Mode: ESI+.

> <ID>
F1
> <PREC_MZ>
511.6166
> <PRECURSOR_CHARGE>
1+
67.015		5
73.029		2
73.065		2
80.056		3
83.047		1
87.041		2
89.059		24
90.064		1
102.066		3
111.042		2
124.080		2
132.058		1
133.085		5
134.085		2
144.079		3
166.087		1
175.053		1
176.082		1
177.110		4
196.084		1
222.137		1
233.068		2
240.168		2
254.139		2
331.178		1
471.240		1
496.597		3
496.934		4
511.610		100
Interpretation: No annotation. RT 12.1 min.

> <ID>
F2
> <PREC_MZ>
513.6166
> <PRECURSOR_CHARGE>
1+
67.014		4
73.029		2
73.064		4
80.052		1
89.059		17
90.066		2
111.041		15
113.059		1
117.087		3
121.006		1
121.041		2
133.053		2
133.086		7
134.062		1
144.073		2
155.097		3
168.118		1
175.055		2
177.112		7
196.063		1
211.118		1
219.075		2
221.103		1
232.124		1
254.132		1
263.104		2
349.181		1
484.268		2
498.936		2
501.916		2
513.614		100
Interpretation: No annotation. RT 12.2 min.

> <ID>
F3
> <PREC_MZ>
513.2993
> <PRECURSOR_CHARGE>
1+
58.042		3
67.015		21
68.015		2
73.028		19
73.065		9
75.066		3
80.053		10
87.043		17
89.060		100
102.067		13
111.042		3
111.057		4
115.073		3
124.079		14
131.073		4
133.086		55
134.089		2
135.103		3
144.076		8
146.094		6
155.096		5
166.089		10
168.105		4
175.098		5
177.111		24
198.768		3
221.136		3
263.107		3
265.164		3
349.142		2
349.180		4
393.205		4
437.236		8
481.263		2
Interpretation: No confident match or formula. RT 12.2 min.

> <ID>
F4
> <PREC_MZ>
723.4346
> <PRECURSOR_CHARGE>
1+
81.031		7
81.071		11
82.037		7
83.047		8
87.042		39
89.060		100 (C4H9O2+)
90.063		14
91.052		9
97.066		8
105.068		6 (C8H9+)
107.081		7
109.062		7
125.057		9
125.093		6
131.087		7
133.088		41
147.116		8 (C11H15+)
175.095		10 (C8H15O4+)
177.112		23 (C8H17O4+)
181.099		7
185.123		9
195.096		5
199.117		7
211.131		7 (C12H19O3+)
219.135		9
221.136		6
265.146		7
273.147		5 (C17H21O3+)
275.173		6
297.166		5 (C16H25O5+)
307.153		6 (C17H23O5+)
323.162		7 (C21H23O3+)
388.231		5
512.312		9
603.865		5
668.854		6
Interpretation: HO-PEG16-OH, OCCOCCOCCOCCOCCOCCOCCOCCOCCOCCOCCOCCOCCOCCOCCOCCO; C32H66O17, [M+H]+. No standard was run. A better scan would help confirm this. Estimated probability 0.93. RT 12.2 min.
Chance of each structure for C32H66O17 [M+H]+: HO-PEG16-OH, OCCOCCOCCOCCOCCOCCOCCOCCOCCOCCOCCOCCOCCOCCOCCOCCO, p=0.93; none of these, p=0.07

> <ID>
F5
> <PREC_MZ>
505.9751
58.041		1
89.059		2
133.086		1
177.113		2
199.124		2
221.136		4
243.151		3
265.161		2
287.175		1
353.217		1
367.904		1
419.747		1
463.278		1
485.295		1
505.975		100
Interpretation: Unknown. RT 12.3 min.

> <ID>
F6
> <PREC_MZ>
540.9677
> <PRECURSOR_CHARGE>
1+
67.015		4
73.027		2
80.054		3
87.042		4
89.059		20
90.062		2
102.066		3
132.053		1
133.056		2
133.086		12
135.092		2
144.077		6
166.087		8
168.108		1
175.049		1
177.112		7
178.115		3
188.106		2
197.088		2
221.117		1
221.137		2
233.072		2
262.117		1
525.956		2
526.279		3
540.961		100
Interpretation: Unassigned. RT 12.3 min.

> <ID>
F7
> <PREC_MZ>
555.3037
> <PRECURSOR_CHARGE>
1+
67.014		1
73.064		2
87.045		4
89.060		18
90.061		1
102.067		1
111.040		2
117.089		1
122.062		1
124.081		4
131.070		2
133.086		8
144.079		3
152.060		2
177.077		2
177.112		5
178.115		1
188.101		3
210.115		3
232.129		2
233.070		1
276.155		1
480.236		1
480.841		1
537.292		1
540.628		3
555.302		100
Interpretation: No confident match or formula. RT 12.3 min.

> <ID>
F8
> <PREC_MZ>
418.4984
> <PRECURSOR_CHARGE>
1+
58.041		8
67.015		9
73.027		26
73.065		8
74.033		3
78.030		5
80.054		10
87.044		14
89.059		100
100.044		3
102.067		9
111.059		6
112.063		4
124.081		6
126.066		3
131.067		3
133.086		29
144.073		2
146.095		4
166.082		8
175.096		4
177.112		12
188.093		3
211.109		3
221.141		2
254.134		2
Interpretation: Unassigned. RT 12.4 min.

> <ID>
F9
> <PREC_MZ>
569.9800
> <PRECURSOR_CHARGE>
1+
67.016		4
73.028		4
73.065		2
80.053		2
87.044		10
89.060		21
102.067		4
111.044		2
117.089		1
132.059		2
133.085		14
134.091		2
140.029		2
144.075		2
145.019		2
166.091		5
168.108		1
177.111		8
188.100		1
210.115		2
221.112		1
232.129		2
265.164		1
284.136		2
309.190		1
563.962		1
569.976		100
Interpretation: No confident match or formula. RT 12.4 min.

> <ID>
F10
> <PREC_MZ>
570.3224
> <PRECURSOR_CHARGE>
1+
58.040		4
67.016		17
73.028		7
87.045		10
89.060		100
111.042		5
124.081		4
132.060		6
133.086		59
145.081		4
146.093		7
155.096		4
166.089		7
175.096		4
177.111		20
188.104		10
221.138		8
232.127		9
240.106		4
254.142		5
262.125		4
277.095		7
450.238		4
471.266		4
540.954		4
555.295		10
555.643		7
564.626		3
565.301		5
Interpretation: Unassigned. RT 12.4 min.

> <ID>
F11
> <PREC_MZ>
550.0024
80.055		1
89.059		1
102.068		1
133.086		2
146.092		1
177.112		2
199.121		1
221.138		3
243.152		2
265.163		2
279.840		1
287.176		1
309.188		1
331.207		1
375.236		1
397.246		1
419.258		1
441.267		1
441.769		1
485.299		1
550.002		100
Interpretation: Unassigned. RT 12.5 min.

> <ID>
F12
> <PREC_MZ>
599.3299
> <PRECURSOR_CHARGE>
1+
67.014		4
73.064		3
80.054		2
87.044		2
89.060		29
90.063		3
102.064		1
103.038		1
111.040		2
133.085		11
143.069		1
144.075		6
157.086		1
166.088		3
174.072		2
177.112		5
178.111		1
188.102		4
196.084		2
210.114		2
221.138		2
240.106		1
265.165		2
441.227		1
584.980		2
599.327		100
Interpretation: Unknown. RT 12.5 min.

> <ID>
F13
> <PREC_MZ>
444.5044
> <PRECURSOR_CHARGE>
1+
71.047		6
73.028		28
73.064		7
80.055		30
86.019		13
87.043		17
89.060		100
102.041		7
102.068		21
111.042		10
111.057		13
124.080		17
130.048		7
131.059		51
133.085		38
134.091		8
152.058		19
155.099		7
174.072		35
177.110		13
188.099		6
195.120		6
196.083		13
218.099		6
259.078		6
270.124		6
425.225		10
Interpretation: Unassigned. RT 12.5 min.

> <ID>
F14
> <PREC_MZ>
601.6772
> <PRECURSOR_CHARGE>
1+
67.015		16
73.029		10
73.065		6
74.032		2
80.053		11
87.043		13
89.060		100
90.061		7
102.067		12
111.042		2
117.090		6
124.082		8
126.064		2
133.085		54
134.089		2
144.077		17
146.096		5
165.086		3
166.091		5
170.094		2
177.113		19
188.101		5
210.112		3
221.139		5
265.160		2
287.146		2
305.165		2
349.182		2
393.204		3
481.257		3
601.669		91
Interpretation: Not annotated. RT 12.6 min.

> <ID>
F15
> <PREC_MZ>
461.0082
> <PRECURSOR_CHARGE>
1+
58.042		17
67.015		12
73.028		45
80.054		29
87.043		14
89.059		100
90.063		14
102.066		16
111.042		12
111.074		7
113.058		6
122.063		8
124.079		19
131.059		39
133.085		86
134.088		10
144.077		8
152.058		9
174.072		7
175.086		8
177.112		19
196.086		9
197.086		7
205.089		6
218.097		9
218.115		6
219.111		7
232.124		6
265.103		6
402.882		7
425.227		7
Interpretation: Not annotated. RT 12.6 min.

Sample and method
Source: Mus musculus
Instrument: 6545 Q-TOF LC/MS
Preparation in this study: BALF extracted with chloroform-methanol-water (1:3:1); LC-MS/MS on Agilent 6545 Q-TOF, Poroshell 120 SB-C18 column (2.1 x 100 mm, 2.7 um), positive electrospray.
Study design: Bronchoalveolar lavage fluid from mice with or without induced acute respiratory distress syndrome was analysed by untargeted metabolomics. ARDS mice were treated with engineered extracellular vesicles carrying IL-10 or IL-4, and compared with sham-treated and LPS-only mice and with healthy controls.
Treatment: IL-4 engineered extracellular vesicles
Material: bronchoalveolar lavage fluid
Latitude and longitude as deposited: 40.00 N, 83.02 W
Health: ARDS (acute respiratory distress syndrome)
Extract: chloroform-methanol-water (1:3:1)
Dataset: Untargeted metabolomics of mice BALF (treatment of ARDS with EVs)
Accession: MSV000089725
